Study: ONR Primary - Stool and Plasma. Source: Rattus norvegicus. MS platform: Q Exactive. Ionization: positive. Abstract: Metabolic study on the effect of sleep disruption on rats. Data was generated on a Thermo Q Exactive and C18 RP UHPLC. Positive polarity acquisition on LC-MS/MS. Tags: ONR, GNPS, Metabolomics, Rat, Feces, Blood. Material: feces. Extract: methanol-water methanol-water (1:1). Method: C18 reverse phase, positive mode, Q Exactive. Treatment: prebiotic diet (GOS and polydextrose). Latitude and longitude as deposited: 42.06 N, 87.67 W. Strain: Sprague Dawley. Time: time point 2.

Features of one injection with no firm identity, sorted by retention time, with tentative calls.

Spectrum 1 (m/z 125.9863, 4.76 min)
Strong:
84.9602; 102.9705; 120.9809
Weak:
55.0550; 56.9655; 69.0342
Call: Likely calcium adduct ion: CaC3H4NO2+. Estimated probability 0.65.

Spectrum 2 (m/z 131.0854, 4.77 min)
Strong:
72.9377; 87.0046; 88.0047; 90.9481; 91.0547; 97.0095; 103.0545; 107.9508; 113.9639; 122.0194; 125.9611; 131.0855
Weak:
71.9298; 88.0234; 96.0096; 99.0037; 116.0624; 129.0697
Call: Neutral losses: C2H4 to 103.0545. Tentative composition C10H11+. Much of the strong signal is not assigned to this ion.

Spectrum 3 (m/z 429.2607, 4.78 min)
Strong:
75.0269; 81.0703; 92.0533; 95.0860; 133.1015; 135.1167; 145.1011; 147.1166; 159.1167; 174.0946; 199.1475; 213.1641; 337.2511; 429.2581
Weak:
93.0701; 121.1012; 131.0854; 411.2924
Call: Low-mass fragments fit 147.1166 C11H15+, 133.1015 C10H13+, 95.0860 C7H11+. Tentative formulas, best first: C30H37S+, score 0.19; C22H41N2O2S2+, score 0.12. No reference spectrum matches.

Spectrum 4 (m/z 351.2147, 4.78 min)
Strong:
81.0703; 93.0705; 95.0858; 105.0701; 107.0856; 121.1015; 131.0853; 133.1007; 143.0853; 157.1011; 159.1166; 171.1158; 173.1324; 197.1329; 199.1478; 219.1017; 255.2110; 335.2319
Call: Fragment formulas: 159.1166 C12H15+, 157.1011 C12H13+, 121.1015 C9H13+, 95.0858 C7H11+. Tentative composition C20H31O5+. Estimated probability 0.64.

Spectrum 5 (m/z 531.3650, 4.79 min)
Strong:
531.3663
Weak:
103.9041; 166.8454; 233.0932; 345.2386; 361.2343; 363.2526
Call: Fragment formulas: 363.2526 C22H35O4+, 361.2343 C20H34NaO4+. Tentative composition C30H52NaO6+. Estimated probability 0.82.
Possible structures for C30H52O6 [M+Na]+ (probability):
  CC(C)=CCCC(C)(O)C1CCC(C)(C2CCC(C3(C)CCC(C4(C)CCC(C(C)(C)O)O4)O3)O2)O1: 0.14
  other: 0.86

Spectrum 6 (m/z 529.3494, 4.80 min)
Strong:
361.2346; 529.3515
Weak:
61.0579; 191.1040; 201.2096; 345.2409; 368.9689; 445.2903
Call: Assigned ions: 361.2346 C20H34NaO4+, 345.2409 C20H34NaO3+, 191.1040 C10H16NaO2+. Ion C30H50NaO6+, likely [M+Na]+ of C30H50O6; structure open. Estimated probability 0.84.

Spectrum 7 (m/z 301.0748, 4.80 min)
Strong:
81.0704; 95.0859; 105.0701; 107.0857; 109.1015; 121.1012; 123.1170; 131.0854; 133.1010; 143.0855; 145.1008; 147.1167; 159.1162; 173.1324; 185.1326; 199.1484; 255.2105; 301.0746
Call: Tentative composition C18H15NaOP+. This ion alone may not settle the call.

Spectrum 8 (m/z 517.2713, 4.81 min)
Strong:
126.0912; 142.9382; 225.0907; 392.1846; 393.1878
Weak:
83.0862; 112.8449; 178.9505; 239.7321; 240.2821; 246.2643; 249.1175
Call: Low-mass fragments fit 126.0912 C7H12NO+, 83.0862 C6H11+. No formula scored well. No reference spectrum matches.

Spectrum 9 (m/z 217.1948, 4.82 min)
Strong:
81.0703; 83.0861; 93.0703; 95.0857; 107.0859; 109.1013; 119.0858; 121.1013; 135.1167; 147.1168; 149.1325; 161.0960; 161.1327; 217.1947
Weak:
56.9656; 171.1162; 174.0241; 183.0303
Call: Neutral losses: C4H8 to 161.1327, C5H8 to 149.1325. Ion formula C16H25+; adduct and structure open. This scan alone may not settle the call. Estimated probability 0.98.

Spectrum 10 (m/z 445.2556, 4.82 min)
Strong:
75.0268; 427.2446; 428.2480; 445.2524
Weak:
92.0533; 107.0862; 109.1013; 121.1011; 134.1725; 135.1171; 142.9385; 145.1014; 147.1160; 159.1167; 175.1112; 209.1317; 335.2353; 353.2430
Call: Neutral losses: H2O to 427.2446. Fragment formulas: 427.2446 C24H36NaO5+, 159.1167 C12H15+. Ion C24H38NaO6+, likely [M+Na]+ of C24H38O6; structure open. Estimated probability 0.88.

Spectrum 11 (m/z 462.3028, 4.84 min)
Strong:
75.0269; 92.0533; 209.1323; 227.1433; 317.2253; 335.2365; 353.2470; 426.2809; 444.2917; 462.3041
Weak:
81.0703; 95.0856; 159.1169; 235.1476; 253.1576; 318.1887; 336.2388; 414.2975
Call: Neutral losses: H2O to 444.2917. Assigned ions: 444.2917 C27H42NO2S+, 335.2365 C24H31O+, 317.2253 C24H29+, 209.1323 C16H17+, 92.0533 C3H10NS+, 75.0269 C3H7S+. [M+H-H2O]+ of C27H45NO4S; best candidate, uncertain: CSCCNC(=O)CCC(C)C1CCC2C3C(=O)CC4CC(O)CCC4(C)C3CC(O)C12C. Estimated probability 0.56.
Possible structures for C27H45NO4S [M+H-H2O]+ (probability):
  CSCCNC(=O)CCC(C)C1CCC2C3C(=O)CC4CC(O)CCC4(C)C3CC(O)C12C: 0.56
  other: 0.44

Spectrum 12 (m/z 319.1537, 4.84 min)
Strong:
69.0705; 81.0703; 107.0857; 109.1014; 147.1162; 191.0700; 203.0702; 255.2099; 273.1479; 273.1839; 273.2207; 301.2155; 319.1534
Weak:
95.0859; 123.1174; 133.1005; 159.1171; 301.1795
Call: Neutral losses: CH2O2 to 273.1479. Main product ions: 203.0702 C12H11O3+, 191.0700 C11H11O3+, 109.1014 C8H13+, 107.0857 C8H11+. Ion C18H23O5+, likely [M+H]+ of C18H22O5; structure open. Estimated probability 0.76.

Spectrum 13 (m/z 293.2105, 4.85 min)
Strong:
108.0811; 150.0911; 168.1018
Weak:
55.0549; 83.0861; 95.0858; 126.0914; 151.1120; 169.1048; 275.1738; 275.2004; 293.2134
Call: Ion formula C18H29O3+; adduct and structure open. Much of the strong signal is not assigned to this ion.

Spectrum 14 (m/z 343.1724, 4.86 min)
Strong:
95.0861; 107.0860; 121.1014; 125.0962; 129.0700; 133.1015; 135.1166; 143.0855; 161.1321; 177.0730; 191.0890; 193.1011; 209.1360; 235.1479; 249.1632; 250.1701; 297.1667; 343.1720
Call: Neutral losses: CH2O2 to 297.1667. Tentative composition C21H27O2S+. Estimated probability 0.58.

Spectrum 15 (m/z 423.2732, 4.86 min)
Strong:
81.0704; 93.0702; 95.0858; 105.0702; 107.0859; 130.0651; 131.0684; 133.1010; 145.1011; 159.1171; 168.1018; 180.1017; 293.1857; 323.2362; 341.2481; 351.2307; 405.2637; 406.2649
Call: Neutral losses: H2O to 405.2637. Ion C24H39O6+, likely [M+H]+ of C24H38O6; structure open. This scan alone may not settle the call. Estimated probability 0.88.

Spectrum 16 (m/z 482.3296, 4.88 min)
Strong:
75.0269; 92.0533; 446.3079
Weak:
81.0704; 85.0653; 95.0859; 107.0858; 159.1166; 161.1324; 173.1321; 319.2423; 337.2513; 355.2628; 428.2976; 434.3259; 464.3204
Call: Neutral losses: 2 H2O to 446.3079. Peaks explained: 446.3079 C27H44NO2S+, 337.2513 C24H33O+, 92.0533 C3H10NS+, 75.0269 C3H7S+. [M+H]+ of C27H47NO4S; best candidate, uncertain: CSCCNC(=O)CCC(C)C1CCC2C3C(O)C(O)C4CC(O)CCC4(C)C3CCC12C. Class: Steroids and steroid derivatives. Estimated probability 0.58.
Possible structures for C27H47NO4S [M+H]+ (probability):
  CSCCNC(=O)CCC(C)C1CCC2C3C(O)C(O)C4CC(O)CCC4(C)C3CCC12C: 0.58
  CSCCNC(=O)CCC(C)C1CCC2C3C(O)CC4CC(O)CCC4(C)C3CC(O)C12C: 0.17
  other: 0.25

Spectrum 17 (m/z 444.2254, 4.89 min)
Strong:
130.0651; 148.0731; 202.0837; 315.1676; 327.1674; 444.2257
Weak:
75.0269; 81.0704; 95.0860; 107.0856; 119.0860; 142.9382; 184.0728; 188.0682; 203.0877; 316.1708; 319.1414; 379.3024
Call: Assigned ions: 315.1676 C16H24N2NaO3+, 202.0837 C10H13NNaO2+. Tentative composition C25H31N3NaO3+. Estimated probability 0.89.

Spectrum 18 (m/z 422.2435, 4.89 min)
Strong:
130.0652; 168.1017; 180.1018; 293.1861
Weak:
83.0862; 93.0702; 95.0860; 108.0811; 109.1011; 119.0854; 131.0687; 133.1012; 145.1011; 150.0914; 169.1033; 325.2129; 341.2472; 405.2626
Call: Main product ions: 168.1017 C9H14NO2+, 130.0652 C9H8N+. Ion C25H32N3O3+, likely [M+H]+ of C25H31N3O3; structure open. Estimated probability 0.88.

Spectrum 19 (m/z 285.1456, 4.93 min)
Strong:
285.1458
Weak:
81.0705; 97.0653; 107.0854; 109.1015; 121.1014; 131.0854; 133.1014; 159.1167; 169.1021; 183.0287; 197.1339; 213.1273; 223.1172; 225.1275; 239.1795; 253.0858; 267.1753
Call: Tentative composition C16H22NaO3+. This scan alone may not settle the call. Estimated probability 0.69.
Possible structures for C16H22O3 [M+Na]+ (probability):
  fencibutirol, CCC(C(=O)O)C1(O)CCC(c2ccccc2)CC1: 0.20
  other: 0.80

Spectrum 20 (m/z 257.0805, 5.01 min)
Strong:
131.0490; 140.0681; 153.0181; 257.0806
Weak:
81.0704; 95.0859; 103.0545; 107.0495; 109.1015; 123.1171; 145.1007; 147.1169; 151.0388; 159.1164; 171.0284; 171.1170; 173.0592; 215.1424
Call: Fragment formulas: 153.0181 C7H5O4+, 131.0490 C9H7O+. Ion C15H13O4+, likely [M+H]+ of C15H12O4; structure open. Estimated probability 0.94.
Possible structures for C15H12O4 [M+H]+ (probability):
  O=C1CC(=C2C=CCC=C2)Oc2cc(O)cc(O)c21 (in silico): 0.10
  Pinocembrin chalcone, O=C(C=Cc1ccccc1)c1c(O)cc(O)cc1O: 0.07
  other: 0.83

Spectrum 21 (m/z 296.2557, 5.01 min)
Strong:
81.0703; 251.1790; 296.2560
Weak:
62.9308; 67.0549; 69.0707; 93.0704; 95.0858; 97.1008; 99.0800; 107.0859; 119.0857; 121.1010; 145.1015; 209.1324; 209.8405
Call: Ion formula C16H35NNaO2+; adduct and structure open. This ion alone may not settle the call. Estimated probability 0.95.

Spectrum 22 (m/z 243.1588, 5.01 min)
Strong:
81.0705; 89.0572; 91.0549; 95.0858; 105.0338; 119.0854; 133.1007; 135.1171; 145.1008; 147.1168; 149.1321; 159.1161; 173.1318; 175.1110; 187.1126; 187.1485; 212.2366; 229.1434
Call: Ion C13H23O4+, likely [M+H]+ of C13H22O4; structure open. Estimated probability 0.77.

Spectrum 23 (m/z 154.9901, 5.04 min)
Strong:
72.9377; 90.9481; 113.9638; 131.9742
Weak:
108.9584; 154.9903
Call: Reads as inorganic or metal-containing ion. Estimated probability 0.80.

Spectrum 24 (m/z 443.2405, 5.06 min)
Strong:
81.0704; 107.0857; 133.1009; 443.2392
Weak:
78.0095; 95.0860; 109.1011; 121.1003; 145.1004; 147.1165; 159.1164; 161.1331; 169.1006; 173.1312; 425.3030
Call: Tentative composition C24H36NaO6+. This scan alone may not settle the call. Estimated probability 0.73.

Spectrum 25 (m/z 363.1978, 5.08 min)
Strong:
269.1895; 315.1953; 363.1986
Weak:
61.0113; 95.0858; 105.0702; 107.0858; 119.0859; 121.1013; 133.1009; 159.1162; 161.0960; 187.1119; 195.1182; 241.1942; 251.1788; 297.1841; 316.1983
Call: Neutral losses: CH4S to 315.1953. Low-mass fragments fit 121.1013 C9H13+, 107.0858 C8H11+, 95.0858 C7H11+. Tentative formulas, best first: C21H31O3S+, score 0.38. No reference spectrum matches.
